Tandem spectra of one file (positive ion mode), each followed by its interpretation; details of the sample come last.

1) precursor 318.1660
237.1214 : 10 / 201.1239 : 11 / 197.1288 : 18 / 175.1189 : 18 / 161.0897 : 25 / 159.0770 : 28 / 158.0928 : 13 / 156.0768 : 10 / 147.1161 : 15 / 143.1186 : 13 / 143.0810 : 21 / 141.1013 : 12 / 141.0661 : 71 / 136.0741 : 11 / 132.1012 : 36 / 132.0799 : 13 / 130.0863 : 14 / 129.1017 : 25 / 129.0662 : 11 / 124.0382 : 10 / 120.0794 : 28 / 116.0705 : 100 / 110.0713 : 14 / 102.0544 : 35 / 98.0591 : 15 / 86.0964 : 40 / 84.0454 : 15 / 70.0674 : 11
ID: Best ion formula, uncertain: C13H24N3O6+. This scan alone may not settle the call. Estimated probability 0.75. RT 0.8 min.
Fragment ions: 201.1239 C9H17N2O3+; 197.1288 C10H17N2O2+; 159.0770 C6H11N2O3+; 158.0928 C6H12N3O2+; 156.0768 C6H10N3O2+; 147.1161 C11H15+; 143.1186 C7H15N2O+; 143.0810 C6H11N2O2+; 141.1013 C7H13N2O+; 141.0661 C6H9N2O2+; 132.1012 C6H14NO2+; 132.0799 C9H10N+; 130.0863 C6H12NO2+; 129.1017 C6H13N2O+; 129.0662 C5H9N2O2+; 124.0382 C6H6NO2+; 116.0705 C5H10NO2+; 110.0713 C5H8N3+; 102.0544 C4H8NO2+; 98.0591 C5H8NO+; 86.0964 C5H12N+; 84.0454 C4H6NO+
Ranked candidates for C13H23N3O6 [M+H]+: Gly-Glu-Leu, CC(C)CC(NC(=O)C(CCC(=O)O)NC(=O)CN)C(=O)O, p=13%; Leu-Glu-Gly, CC(C)CC(N)C(=O)NC(CCC(=O)O)C(=O)NCC(=O)O, p=5%; Glu-Gly-Leu, CC(C)CC(NC(=O)CNC(=O)C(N)CCC(=O)O)C(=O)O, p=5%; Gly-Glu-Ile, CCC(C)C(NC(=O)C(CCC(=O)O)NC(=O)CN)C(=O)O, p=4%; Glu-Gly-Ile, CCC(C)C(NC(=O)CNC(=O)C(N)CCC(=O)O)C(=O)O, p=3%; something else, p=70%

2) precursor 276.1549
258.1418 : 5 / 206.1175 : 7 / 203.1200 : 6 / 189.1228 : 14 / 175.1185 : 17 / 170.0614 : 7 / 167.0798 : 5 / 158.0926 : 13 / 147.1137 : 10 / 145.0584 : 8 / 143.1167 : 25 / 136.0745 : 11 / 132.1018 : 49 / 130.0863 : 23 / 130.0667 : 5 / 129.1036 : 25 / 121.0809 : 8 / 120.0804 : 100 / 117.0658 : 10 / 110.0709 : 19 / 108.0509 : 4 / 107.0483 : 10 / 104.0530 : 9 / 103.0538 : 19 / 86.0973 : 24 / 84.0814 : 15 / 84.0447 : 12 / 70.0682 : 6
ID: Ion C11H22N3O5+, likely [M+H]+ of C11H21N3O5; structure open. Class: Carboxylic acids and derivatives. Estimated probability 0.90. RT 0.8 min.
Fragment ions: 189.1228 C8H17N2O3+ (loss of C3H5NO2); 158.0926 C6H12N3O2+; 147.1137 C6H15N2O2+; 132.1018 C6H14NO2+; 130.0863 C6H12NO2+; 130.0667 C9H8N+; 129.1036 C6H13N2O+; 117.0658 C4H9N2O2+; 110.0709 C5H8N3+; 103.0538 C8H7+; 86.0973 C5H12N+; 84.0814 C5H10N+; 84.0447 C4H6NO+

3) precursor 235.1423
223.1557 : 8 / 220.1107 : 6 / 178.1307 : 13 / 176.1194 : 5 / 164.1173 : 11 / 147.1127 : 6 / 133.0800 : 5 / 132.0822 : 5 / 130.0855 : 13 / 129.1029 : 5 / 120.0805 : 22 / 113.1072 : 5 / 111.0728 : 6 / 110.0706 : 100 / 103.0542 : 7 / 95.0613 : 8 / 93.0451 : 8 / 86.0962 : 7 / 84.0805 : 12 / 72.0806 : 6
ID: Fragments with one fitting formula: 95.0613 C5H7N2+, 86.0962 C5H12N+, 84.0805 C5H10N+, 72.0806 C4H10N+. RT 1.1 min.

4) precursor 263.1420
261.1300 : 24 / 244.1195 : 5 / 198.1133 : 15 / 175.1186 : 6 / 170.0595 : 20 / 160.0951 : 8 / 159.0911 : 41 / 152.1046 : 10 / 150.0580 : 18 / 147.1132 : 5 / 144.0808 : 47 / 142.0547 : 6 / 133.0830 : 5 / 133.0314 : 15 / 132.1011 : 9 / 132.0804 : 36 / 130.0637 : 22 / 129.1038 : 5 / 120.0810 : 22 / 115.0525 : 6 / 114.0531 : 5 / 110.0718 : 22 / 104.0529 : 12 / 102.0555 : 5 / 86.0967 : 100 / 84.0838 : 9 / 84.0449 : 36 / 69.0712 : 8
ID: [M+H]+ of C11H22N2O3S; a weak lead is Leu-met, CSCCC(NC(=O)C(N)CC(C)C)C(=O)O or something close to it. Class: Carboxylic acids and derivatives. Estimated probability 0.53. RT 1.1 min.
Fragment ions: 198.1133 C10H16NO3+ (loss of CH7NS); 159.0911 C10H11N2+; 150.0580 C5H12NO2S+; 147.1132 C6H15N2O2+; 144.0808 C10H10N+; 133.0314 C5H9O2S+; 132.1011 C6H14NO2+; 132.0804 C9H10N+; 129.1038 C6H13N2O+; 104.0529 C4H10NS+; 102.0555 C4H8NO2+; 86.0967 C5H12N+; 84.0449 C4H6NO+; 69.0712 C5H9+

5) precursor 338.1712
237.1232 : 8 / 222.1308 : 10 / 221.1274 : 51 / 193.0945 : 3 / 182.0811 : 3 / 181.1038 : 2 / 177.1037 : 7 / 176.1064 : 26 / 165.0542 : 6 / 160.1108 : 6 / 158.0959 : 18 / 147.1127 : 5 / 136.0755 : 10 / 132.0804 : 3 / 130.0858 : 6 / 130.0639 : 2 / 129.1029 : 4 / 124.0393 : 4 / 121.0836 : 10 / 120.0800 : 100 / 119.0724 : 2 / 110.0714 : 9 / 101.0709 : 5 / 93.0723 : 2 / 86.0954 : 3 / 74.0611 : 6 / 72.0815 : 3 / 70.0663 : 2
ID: [M+H]+ of C16H23N3O5; a weak lead is Thr-Phe-Ala, CC(NC(=O)C(Cc1ccccc1)NC(=O)C(N)C(C)O)C(=O)O or something close to it. Estimated probability 0.55. RT 1.2 min.
Fragment ions: 237.1232 C12H17N2O3+; 221.1274 C12H17N2O2+; 177.1037 C10H13N2O+; 176.1064 C11H14NO+; 165.0542 C9H9O3+; 158.0959 C11H12N+; 147.1127 C6H15N2O2+; 136.0755 C8H10NO+; 130.0858 C6H12NO2+; 110.0714 C5H8N3+; 101.0709 C4H9N2O+; 74.0611 C3H8NO+
Ranked candidates for C16H23N3O5 [M+H]+: Thr-Phe-Ala, CC(NC(=O)C(Cc1ccccc1)NC(=O)C(N)C(C)O)C(=O)O, p=55%; something else, p=45%

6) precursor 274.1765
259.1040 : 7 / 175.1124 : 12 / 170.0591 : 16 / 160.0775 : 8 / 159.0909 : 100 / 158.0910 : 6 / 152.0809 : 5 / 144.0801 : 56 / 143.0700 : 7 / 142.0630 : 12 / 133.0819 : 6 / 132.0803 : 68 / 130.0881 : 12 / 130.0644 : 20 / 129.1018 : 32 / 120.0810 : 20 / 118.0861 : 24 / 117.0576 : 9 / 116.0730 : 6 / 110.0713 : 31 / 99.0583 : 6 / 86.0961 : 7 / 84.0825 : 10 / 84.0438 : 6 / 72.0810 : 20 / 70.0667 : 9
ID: Best ion formula, uncertain: C12H24N3O4+. Estimated probability 0.69. RT 1.2 min.
Fragment ions: 160.0775 C10H10NO+; 159.0909 C10H11N2+; 144.0801 C10H10N+; 143.0700 C7H11O3+; 132.0803 C9H10N+; 130.0644 C9H8N+; 129.1018 C6H13N2O+; 118.0861 C5H12NO2+; 110.0713 C5H8N3+; 86.0961 C5H12N+; 84.0438 C4H6NO+; 72.0810 C4H10N+; 70.0667 C4H8N+

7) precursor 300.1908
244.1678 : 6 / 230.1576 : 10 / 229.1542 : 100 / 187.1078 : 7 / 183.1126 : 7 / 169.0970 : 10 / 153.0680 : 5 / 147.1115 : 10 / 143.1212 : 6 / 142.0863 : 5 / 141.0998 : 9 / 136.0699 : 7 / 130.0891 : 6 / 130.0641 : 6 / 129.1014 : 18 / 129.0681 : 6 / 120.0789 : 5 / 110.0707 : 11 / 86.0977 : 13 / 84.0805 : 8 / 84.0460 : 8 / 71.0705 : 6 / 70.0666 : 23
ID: Fragments with one fitting formula: 86.0977 C5H12N+, 84.0805 C5H10N+, 84.0460 C4H6NO+, 70.0666 C4H8N+. Commonly read as 70.0666 (proline immonium), though other structures fit. RT 1.5 min.

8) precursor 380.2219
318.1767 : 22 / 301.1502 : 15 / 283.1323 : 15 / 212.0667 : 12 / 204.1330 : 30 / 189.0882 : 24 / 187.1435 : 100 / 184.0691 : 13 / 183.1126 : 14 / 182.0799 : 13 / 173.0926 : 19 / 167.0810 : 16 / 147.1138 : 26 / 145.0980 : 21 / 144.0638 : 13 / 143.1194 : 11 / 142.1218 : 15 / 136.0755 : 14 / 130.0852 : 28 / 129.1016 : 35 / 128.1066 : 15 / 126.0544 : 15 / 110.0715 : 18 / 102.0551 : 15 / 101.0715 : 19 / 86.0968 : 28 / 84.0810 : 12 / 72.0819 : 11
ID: Fragments with one fitting formula: 143.1194 C7H15N2O+, 102.0551 C4H8NO2+, 101.0715 C4H9N2O+, 86.0968 C5H12N+, 84.0810 C5H10N+, 72.0819 C4H10N+. Commonly read as 86.0968 (leucine or isoleucine immonium), though other structures fit. Tentative formulas, best first: C16H34N3O5S+, score 0.09. RT 1.5 min.

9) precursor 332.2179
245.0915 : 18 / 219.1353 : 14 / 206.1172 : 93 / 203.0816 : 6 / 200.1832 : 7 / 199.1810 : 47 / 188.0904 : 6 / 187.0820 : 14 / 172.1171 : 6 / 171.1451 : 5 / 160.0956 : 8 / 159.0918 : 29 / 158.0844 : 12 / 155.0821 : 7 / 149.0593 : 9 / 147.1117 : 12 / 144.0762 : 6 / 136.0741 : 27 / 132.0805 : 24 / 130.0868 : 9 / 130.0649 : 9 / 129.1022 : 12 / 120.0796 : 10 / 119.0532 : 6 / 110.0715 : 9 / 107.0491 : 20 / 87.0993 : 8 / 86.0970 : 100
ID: Ion C15H30N3O5+, likely [M+H]+ of C15H29N3O5; structure open. This scan alone may not settle the call. Estimated probability 0.86. RT 1.6 min.
Fragment ions: 219.1353 C9H19N2O4+; 206.1172 C12H16NO2+; 199.1810 C11H23N2O+; 159.0918 C10H11N2+; 155.0821 C7H11N2O2+; 149.0593 C9H9O2+; 144.0762 C5H10N3O2+; 132.0805 C9H10N+; 130.0868 C6H12NO2+; 130.0649 C9H8N+; 129.1022 C6H13N2O+; 110.0715 C5H8N3+; 107.0491 C7H7O+; 86.0970 C5H12N+

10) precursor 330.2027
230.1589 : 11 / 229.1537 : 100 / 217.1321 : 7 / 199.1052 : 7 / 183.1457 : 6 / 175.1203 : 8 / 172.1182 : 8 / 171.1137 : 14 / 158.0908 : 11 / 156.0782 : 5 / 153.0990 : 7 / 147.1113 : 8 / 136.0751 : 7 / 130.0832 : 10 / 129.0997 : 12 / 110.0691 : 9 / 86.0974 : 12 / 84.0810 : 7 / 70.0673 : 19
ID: Ion C15H28N3O5+, likely [M+H]+ of C15H27N3O5; structure open. This scan alone may not settle the call. Estimated probability 0.92. RT 1.7 min.
Fragment ions: 229.1537 C11H21N2O3+; 171.1137 C8H15N2O2+; 136.0751 C8H10NO+; 86.0974 C5H12N+; 84.0810 C5H10N+
Ranked candidates for C15H27N3O5 [M+H]+: Thr-Pro-Ile, CCC(C)C(NC(=O)C1CCCN1C(=O)C(N)C(C)O)C(=O)O, p=13%; Thr-Pro-Leu, CC(C)CC(NC(=O)C1CCCN1C(=O)C(N)C(C)O)C(=O)O, p=6%; something else, p=81%

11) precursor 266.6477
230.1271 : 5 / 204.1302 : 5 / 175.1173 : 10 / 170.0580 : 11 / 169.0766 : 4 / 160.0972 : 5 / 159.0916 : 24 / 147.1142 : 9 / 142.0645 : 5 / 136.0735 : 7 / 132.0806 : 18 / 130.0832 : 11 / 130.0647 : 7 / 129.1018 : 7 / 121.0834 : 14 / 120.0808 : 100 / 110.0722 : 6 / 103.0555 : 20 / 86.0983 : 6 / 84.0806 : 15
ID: Not annotated. RT 1.8 min.

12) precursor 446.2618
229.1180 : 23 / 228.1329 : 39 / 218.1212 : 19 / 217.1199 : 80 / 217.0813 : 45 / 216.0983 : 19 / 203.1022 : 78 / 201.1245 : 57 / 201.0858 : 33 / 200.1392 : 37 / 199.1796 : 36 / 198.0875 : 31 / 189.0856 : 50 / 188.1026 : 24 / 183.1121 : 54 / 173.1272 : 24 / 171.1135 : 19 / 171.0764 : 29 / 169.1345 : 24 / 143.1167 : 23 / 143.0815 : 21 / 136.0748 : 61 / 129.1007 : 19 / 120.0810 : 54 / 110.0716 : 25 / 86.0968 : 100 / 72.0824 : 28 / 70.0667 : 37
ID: Ion C19H36N5O7+, likely [M+H]+ of C19H35N5O7; structure open. This scan alone may not settle the call. Estimated probability 0.87. RT 2.6 min.
Fragment ions: 229.1180 C10H17N2O4+; 217.1199 C9H17N2O4+; 216.0983 C8H14N3O4+; 203.1022 C8H15N2O4+; 201.1245 C9H17N2O3+; 200.1392 C9H18N3O2+; 198.0875 C8H12N3O3+; 188.1026 C7H14N3O3+; 171.1135 C8H15N2O2+; 171.0764 C7H11N2O3+; 169.1345 C9H17N2O+; 143.0815 C6H11N2O2+; 110.0716 C5H8N3+; 86.0968 C5H12N+; 72.0824 C4H10N+; 70.0667 C4H8N+

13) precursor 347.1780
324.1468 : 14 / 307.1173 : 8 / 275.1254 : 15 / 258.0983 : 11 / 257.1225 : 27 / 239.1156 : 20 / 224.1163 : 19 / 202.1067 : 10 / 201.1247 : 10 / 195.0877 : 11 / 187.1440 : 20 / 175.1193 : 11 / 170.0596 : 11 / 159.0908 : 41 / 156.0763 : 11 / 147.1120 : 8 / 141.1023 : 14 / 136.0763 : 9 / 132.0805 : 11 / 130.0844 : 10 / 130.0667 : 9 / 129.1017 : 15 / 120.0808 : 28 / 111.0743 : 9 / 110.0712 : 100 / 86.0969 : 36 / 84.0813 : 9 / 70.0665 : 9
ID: Fragments with one fitting formula: 147.1120 C6H15N2O2+, 86.0969 C5H12N+, 84.0813 C5H10N+, 70.0665 C4H8N+. Commonly read as 86.0969 (leucine or isoleucine immonium), though other structures fit. RT 2.9 min.

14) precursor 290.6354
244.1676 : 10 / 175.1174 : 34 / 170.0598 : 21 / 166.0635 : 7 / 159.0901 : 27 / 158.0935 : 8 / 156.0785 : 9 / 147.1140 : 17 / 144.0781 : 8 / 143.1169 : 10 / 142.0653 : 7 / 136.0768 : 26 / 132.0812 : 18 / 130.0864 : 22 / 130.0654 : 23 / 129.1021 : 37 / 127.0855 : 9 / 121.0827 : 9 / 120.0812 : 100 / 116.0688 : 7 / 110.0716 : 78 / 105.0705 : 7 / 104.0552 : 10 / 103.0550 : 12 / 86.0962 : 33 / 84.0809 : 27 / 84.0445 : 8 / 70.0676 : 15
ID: Fragments with one fitting formula: 86.0962 C5H12N+, 84.0809 C5H10N+, 84.0445 C4H6NO+. Commonly read as 86.0962 (leucine or isoleucine immonium), 84.0809 (lysine or pipecolate immonium), though other structures fit. RT 2.9 min.

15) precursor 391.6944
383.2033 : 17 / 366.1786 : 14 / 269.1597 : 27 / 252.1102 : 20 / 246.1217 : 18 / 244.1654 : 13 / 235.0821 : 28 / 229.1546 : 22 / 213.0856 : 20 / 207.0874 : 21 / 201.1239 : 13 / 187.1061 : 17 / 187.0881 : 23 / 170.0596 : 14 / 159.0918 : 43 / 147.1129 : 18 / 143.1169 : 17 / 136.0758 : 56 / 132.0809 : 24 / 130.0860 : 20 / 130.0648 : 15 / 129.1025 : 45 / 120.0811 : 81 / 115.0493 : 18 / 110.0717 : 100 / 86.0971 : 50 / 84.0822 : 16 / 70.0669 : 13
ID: Fragments with one fitting formula: 115.0493 C4H7N2O2+, 86.0971 C5H12N+, 84.0822 C5H10N+. Commonly read as 86.0971 (leucine or isoleucine immonium), 84.0822 (lysine or pipecolate immonium), though other structures fit. RT 3.0 min.

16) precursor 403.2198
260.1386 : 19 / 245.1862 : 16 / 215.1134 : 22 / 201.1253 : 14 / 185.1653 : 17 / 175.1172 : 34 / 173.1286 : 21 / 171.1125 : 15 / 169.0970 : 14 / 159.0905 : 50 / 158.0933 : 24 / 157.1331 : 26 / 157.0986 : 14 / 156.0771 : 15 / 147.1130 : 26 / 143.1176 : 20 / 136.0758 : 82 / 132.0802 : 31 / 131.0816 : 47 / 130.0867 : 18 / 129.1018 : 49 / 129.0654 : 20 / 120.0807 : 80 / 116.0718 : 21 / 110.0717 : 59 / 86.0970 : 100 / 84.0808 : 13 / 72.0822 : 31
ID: Fragments with one fitting formula: 116.0718 C5H10NO2+, 86.0970 C5H12N+, 84.0808 C5H10N+, 72.0822 C4H10N+. Commonly read as 86.0970 (leucine or isoleucine immonium), though other structures fit. RT 3.1 min.

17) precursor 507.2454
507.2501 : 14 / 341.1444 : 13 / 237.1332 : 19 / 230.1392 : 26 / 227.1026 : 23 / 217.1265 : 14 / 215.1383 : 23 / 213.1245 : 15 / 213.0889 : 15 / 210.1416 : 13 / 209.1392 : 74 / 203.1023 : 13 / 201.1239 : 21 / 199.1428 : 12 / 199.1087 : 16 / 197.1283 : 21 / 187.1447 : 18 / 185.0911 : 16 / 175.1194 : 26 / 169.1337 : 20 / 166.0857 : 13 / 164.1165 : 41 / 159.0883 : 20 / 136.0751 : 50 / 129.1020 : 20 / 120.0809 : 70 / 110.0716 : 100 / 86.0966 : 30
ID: Fragments with one fitting formula: 86.0966 C5H12N+. Commonly read as 86.0966 (leucine or isoleucine immonium), though other structures fit. RT 3.1 min.

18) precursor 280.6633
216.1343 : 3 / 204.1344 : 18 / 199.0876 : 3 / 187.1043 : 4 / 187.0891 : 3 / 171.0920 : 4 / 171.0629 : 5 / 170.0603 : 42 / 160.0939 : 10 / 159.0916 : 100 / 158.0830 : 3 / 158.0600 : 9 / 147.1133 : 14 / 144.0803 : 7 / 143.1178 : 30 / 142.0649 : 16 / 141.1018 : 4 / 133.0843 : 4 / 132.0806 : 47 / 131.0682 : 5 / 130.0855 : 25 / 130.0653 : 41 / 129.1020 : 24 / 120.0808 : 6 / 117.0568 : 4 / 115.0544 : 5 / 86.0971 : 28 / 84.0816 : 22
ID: Unassigned. RT 3.2 min.

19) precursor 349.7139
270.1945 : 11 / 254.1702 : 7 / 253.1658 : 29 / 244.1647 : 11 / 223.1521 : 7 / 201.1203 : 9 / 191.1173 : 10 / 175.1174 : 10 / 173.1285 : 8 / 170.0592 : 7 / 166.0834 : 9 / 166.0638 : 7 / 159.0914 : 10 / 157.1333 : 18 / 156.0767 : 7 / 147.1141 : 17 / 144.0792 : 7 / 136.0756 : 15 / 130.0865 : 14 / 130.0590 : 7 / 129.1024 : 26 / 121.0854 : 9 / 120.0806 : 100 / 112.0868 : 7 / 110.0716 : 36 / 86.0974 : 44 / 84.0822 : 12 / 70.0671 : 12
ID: Fragments with one fitting formula: 86.0974 C5H12N+, 84.0822 C5H10N+. Commonly read as 86.0974 (leucine or isoleucine immonium), though other structures fit. RT 3.3 min.

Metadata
Source: Mus musculus
MS platform: impact
Method: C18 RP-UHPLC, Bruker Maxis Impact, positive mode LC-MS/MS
Keywords: GNPS, Metabolomics, mus musculus
